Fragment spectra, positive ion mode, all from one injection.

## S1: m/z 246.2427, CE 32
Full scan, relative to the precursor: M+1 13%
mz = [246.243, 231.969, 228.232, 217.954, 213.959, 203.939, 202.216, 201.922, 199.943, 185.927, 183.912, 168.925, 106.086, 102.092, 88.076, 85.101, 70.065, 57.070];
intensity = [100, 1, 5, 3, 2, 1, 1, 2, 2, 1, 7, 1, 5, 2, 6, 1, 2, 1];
ann = ["C14H32NO2+ precursor", "", "C14H30NO+ (loss of H2O)", "", "", "", "C12H28NO+ (loss of C2H4O)", "", "", "", "", "", "", "", "", "C6H13+", "", "C4H9+"]
Interpretation: Ion formula C14H32NO2+; adduct and structure open. Estimated probability 1.00. Elutes at 10.6 min.

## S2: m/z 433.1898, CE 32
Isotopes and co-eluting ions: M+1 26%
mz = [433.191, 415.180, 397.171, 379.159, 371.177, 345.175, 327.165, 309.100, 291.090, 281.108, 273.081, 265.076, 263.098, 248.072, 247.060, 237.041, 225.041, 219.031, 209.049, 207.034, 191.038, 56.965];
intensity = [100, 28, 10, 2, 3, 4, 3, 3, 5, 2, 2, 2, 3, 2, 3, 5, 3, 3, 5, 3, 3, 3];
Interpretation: Neutral losses: H2O to 415.180. Tentative formulas, best first: C21H29N4O4S+ (82% of fragment height). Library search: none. Elutes at 10.6 min.

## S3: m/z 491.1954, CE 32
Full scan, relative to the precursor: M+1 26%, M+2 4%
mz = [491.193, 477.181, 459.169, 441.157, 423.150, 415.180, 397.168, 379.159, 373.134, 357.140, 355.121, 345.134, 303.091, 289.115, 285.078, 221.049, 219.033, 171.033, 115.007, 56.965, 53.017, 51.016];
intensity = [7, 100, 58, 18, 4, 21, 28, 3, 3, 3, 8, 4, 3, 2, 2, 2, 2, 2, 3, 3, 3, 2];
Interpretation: Neutral losses: CH4O to 459.169. Tentative formulas, best first: C23H31N4O6S+ (84% of fragment height). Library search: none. Elutes at 10.6 min.

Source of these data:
Organism: Homo sapiens
MS platform: Thermo Q Exactive HF-X Orbitrap
Clinical group: normal semen quality
Material: seminal plasma
Birth outcome: Live birth
Sample: seminal quality: NSQ
Title: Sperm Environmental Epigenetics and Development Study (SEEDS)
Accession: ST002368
